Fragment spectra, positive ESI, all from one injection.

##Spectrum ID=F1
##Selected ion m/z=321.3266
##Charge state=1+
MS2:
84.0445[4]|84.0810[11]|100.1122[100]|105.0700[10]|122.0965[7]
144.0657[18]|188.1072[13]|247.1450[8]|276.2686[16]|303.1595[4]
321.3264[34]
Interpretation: Neutral losses: C2H7N to 276.2686. Fragments with one fitting formula: 122.0965 C8H12N+, 105.0700 C8H9+, 100.1122 C6H14N+, 84.0810 C5H10N+. Ranked ion formulas (unconfirmed): C21H41N2+, score 0.36. Eluted at 6.1 min.

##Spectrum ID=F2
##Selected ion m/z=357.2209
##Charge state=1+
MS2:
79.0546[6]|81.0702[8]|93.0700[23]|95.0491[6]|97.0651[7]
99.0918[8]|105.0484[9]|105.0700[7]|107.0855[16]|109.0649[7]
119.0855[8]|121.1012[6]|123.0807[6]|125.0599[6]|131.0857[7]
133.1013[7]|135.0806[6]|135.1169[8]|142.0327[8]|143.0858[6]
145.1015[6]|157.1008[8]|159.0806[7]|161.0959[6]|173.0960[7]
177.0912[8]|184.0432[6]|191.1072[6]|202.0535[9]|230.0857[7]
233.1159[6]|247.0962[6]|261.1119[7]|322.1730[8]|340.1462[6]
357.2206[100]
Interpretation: Ion C18H33N2O3S+, likely [M+H]+ of C18H32N2O3S; structure open. This scan alone may not settle the call. Estimated probability 0.72. Eluted at 6.1 min.
Annotated peaks: 357.2206 C18H33N2O3S+ precursor | 230.0857 C10H16NO3S+ | 202.0535 C8H12NO3S+ | 191.1072 C12H15O2+ | 184.0432 C8H10NO2S+ | 177.0912 C11H13O2+ | 173.0960 C12H13O+ | 161.0959 C11H13O+ | 159.0806 C11H11O+ | 157.1008 C12H13+ | 145.1015 C11H13+ | 143.0858 C11H11+ | 142.0327 C6H8NOS+ | 135.1169 C10H15+ | 135.0806 C9H11O+ | 133.1013 C10H13+ | 131.0857 C10H11+ | 125.0599 C7H9O2+ | 123.0807 C8H11O+ | 121.1012 C9H13+ | 119.0855 C9H11+ | 109.0649 C7H9O+ | 107.0855 C8H11+ | 105.0700 C8H9+ | 105.0484 C3H9N2S+ | 99.0918 C5H11N2+ | 97.0651 C6H9O+ | 95.0491 C6H7O+ | 93.0700 C7H9+ | 81.0702 C6H9+ | 79.0546 C6H7+

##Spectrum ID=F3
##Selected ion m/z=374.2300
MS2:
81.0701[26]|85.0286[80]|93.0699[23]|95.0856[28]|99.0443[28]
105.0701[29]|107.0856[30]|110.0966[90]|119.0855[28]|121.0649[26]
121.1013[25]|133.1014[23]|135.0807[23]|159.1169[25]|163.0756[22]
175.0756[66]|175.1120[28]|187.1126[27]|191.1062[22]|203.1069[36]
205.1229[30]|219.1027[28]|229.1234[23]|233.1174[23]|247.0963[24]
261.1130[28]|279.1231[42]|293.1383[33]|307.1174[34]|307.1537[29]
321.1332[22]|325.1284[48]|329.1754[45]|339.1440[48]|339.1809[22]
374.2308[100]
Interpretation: Fragments with one fitting formula: 159.1169 C12H15+, 135.0807 C9H11O+, 133.1014 C10H13+, 121.1013 C9H13+, 121.0649 C8H9O+, 119.0855 C9H11+, 110.0966 C7H12N+, 107.0856 C8H11+, 105.0701 C8H9+, 99.0443 C5H7O2+, 95.0856 C7H11+, 93.0699 C7H9+, 85.0286 C4H5O2+, 81.0701 C6H9+. Eluted at 6.5 min.

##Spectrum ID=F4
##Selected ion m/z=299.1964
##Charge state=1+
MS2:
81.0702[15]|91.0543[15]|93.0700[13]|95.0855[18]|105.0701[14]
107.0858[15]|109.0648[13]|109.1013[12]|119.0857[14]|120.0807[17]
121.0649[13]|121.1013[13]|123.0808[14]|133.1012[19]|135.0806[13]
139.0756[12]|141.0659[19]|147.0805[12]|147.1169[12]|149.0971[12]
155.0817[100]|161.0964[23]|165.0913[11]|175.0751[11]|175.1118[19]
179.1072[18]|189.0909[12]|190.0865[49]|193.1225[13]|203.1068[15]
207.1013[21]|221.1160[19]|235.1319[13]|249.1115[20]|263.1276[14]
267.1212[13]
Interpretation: Fragments with one fitting formula: 165.0913 C10H13O2+, 155.0817 C7H11N2O2+, 147.1169 C11H15+, 141.0659 C6H9N2O2+, 139.0756 C8H11O2+, 135.0806 C9H11O+, 133.1012 C10H13+, 123.0808 C8H11O+, 121.1013 C9H13+, 121.0649 C8H9O+, 120.0807 C8H10N+, 119.0857 C9H11+, 109.1013 C8H13+, 109.0648 C7H9O+, 107.0858 C8H11+, 105.0701 C8H9+, 95.0855 C7H11+, 93.0700 C7H9+, 91.0543 C7H7+, 81.0702 C6H9+. Possible markers: 120.0807 (phenylalanine immonium), 91.0543 (benzyl or tropylium). Ranked ion formulas (unconfirmed): C15H27N2O4+, score 0.36. Eluted at 6.4 min.

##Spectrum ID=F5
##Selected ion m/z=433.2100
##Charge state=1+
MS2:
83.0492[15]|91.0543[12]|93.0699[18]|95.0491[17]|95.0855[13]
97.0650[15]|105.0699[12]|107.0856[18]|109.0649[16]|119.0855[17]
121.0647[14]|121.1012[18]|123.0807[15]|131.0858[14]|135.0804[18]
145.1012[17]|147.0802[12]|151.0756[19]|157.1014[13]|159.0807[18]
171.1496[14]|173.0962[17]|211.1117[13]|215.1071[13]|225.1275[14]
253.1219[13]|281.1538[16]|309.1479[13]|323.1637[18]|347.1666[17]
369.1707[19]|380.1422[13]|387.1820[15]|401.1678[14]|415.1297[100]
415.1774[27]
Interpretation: Fragments with one fitting formula: 171.1496 C9H19N2O+, 157.1014 C12H13+, 151.0756 C9H11O2+, 147.0802 C10H11O+, 145.1012 C11H13+, 135.0804 C9H11O+, 131.0858 C10H11+, 123.0807 C8H11O+, 121.1012 C9H13+, 121.0647 C8H9O+, 119.0855 C9H11+, 109.0649 C7H9O+, 107.0856 C8H11+, 105.0699 C8H9+, 97.0650 C6H9O+, 95.0855 C7H11+, 95.0491 C6H7O+, 93.0699 C7H9+, 91.0543 C7H7+, 83.0492 C5H7O+. Eluted at 5.5 min.

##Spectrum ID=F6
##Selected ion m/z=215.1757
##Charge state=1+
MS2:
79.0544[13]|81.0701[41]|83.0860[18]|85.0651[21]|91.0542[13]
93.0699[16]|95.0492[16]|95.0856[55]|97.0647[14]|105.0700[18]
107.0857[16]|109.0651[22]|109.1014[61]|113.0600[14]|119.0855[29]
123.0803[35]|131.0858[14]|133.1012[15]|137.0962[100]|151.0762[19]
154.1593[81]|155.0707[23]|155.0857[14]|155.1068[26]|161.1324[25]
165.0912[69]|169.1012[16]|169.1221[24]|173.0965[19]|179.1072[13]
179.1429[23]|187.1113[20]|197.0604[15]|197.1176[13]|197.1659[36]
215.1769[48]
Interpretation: Ion C11H23N2O2+, likely [M+H]+ of C11H22N2O2; structure open. This scan alone may not settle the call. Estimated probability 0.78. Eluted at 6.6 min.
Annotated peaks: 215.1769 C11H23N2O2+ precursor | 197.1659 C11H21N2O+ | 169.1221 C10H17O2+ | 155.1068 C9H15O2+ | 154.1593 C10H20N+ | 137.0962 C9H13O+ | 133.1012 C10H13+ | 123.0803 C8H11O+ | 119.0855 C9H11+ | 113.0600 C6H9O2+ | 109.1014 C8H13+ | 109.0651 C7H9O+ | 107.0857 C8H11+ | 105.0700 C8H9+ | 97.0647 C6H9O+ | 95.0856 C7H11+ | 95.0492 C6H7O+ | 93.0699 C7H9+ | 91.0542 C7H7+ | 85.0651 C5H9O+ | 83.0860 C6H11+ | 81.0701 C6H9+ | 79.0544 C6H7+

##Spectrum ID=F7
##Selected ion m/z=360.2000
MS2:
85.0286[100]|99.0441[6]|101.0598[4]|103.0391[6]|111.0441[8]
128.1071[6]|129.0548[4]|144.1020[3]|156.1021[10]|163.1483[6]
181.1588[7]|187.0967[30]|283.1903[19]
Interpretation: Fragments with one fitting formula: 163.1483 C12H19+, 156.1021 C8H14NO2+, 128.1071 C7H14NO+, 111.0441 C6H7O2+, 103.0391 C4H7O3+, 99.0441 C5H7O2+, 85.0286 C4H5O2+. Eluted at 6.3 min.

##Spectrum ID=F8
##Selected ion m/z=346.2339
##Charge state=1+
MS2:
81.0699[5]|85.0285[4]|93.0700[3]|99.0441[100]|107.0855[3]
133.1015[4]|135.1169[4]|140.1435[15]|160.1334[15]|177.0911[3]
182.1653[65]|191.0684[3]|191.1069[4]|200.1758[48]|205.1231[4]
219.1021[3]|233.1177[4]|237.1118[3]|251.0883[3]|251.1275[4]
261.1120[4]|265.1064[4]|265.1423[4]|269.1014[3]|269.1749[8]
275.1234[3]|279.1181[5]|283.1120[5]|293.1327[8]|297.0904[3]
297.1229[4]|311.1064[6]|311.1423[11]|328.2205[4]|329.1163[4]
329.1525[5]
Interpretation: Neutral losses: C6H10O4 to 200.1758. Ranked ion formulas (unconfirmed): C16H32N3O5+, score 0.85. Top candidate: [M+H]+ of C16H31N3O5. If C16H32N3O5+: assigned ions: 269.1749 C15H25O4+, 200.1758 C10H22N3O+, 182.1653 C10H20N3+, 160.1334 C8H18NO2+, 140.1435 C9H18N+, 99.0441 C5H7O2+, 85.0285 C4H5O2+, 81.0699 C6H9+. Eluted at 5.3 min.

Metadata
Source given for the study: environmental samples
Mass spectrometer: Q Exactive
Run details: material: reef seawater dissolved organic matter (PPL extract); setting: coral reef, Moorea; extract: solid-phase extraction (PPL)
Data set: Environmental Metabolomics from coral reef DOM from Moorea
